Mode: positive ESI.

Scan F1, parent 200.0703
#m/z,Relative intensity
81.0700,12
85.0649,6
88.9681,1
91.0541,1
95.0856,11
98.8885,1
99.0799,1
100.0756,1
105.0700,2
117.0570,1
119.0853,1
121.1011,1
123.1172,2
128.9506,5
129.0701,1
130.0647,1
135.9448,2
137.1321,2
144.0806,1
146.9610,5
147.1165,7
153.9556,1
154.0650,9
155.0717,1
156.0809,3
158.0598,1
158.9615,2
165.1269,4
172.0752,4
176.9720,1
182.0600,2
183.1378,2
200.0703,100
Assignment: Tentative composition C12H10NO2+. Retention 177 s.

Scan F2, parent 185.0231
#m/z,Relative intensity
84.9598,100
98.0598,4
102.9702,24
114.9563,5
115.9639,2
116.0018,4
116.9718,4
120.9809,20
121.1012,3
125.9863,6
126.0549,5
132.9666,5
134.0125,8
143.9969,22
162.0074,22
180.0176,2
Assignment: Probably not a sample metabolite as such: calcium adduct ion, CaC5H9N2O3+. (p = 0.93). Retention 177 s.

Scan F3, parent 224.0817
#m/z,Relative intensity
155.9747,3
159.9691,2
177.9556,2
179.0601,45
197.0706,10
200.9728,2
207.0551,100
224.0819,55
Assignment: Likely phenazine-1-carboxamide, NC(=O)c1cccc2nc3ccccc3nc12 (C13H9N3O, [M+H]+). Class: Diazanaphthalenes. (p = 0.86). Retention 178 s.
Assigned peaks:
224.0819 precursor
207.0551 C13H7N2O+ (NH3 lost)
197.0706 C12H9N2O+ (HCN lost)
179.0601 C12H7N2+ (CH3NO lost)
Chance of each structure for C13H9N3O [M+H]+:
phenazine-1-carboxamide, NC(=O)c1cccc2nc3ccccc3nc12 0.86
other 0.14

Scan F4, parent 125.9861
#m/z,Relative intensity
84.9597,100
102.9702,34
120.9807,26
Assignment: Probably not a sample metabolite as such: calcium adduct ion, CaC3H4NO2+. (p = 0.65). Retention 179 s.

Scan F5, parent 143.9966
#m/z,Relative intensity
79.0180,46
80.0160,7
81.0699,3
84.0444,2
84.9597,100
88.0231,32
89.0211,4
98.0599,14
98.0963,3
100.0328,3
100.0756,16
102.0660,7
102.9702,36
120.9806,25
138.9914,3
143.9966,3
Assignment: Probably not a sample metabolite as such: calcium adduct ion, CaC3H6NO3+. (p = 0.58). Retention 181 s.

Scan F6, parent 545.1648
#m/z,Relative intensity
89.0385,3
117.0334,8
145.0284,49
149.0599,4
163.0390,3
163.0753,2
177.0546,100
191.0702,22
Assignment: [M+H]+ of C27H28O12; a weak lead is 3,5-Diferuloylquinic acid, COc1cc(C=CC(=O)OC2CC(O)(C(=O)O)CC(OC(=O)C=Cc3ccc(O)c(OC)c3)C2O)ccc1O or something close to it. Class: Organooxygen compounds. (p = 0.53). Retention 187 s.
Assigned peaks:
191.0702 C11H11O3+
177.0546 C10H9O3+
145.0284 C9H5O2+
117.0334 C8H5O+
Chance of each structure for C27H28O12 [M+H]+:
COc1ccc(C=CC(=O)OC2CC(O)(C(=O)O)CC(O)C2OC(=O)C=Cc2ccc(O)c(OC)c2)cc1O 0.22
4,5-Diferuloylquinic acid, COc1cc(C=CC(=O)OC2CC(O)(C(=O)O)CC(O)C2OC(=O)C=Cc2ccc(O)c(OC)c2)ccc1O 0.06
3,5-Diferuloylquinic acid, COc1cc(C=CC(=O)OC2CC(O)(C(=O)O)CC(OC(=O)C=Cc3ccc(O)c(OC)c3)C2O)ccc1O 0.03
other 0.69

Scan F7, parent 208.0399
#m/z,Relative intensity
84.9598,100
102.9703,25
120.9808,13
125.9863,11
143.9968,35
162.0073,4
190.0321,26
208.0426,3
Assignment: Likely inorganic or metal-containing ion. (p = 0.80). Retention 197 s.

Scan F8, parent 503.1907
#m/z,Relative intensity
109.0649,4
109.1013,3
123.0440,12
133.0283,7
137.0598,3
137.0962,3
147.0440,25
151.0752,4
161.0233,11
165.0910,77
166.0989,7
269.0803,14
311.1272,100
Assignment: Tentative composition C26H31O10+. (p = 0.51). Retention 198 s.
Assigned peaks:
311.1272 C19H19O4+ (C7H12O6 lost)
269.0803 C16H13O4+
165.0910 C10H13O2+
161.0233 C9H5O3+
147.0440 C9H7O2+
133.0283 C8H5O2+
123.0440 C7H7O2+

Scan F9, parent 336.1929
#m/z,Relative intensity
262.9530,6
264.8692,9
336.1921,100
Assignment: The ion is C20H27NNaO2+. Another ion of the same compound would help confirm this. Retention 198 s.

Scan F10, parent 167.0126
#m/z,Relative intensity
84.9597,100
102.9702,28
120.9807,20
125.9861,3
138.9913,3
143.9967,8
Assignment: Likely inorganic or metal-containing ion. (p = 0.80). Retention 199 s.

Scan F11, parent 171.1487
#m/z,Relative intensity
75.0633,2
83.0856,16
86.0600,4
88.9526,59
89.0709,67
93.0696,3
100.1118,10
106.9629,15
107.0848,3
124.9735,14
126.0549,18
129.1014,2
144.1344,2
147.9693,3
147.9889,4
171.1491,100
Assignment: C9H19N2O+; most likely C9H18N2O as [M+H]+. No structure assigned. Retention 200 s.

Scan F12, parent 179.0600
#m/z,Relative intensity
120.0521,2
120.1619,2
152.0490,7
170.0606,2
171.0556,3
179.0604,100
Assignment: Tentative composition C12H7N2+. May be an in-source fragment. Retention 202 s.

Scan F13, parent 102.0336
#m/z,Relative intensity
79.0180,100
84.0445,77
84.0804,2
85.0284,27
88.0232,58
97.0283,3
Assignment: Unknown. Retention 202 s.

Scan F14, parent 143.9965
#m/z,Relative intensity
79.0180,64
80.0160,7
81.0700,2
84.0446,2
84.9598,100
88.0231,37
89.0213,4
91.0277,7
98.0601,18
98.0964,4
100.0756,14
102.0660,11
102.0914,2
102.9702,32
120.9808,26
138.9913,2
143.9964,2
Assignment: Probably not a sample metabolite as such: calcium adduct ion, CaC3H6NO3+. (p = 0.58). Retention 203 s.

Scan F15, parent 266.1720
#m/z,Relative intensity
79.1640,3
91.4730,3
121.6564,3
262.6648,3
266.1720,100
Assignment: The ion is C13H25NNaO3+. Another ion of the same compound would help confirm this. Retention 206 s.

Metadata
Organism: Homo sapiens
MS platform: Q Exactive
Sample: clinical group: no disease reported; method: C18 reverse phase, ESI positive, Q Exactive; material: tooth powder; extract: methanol-water (1:1)
Dataset: phase2 1000 teeth
MassIVE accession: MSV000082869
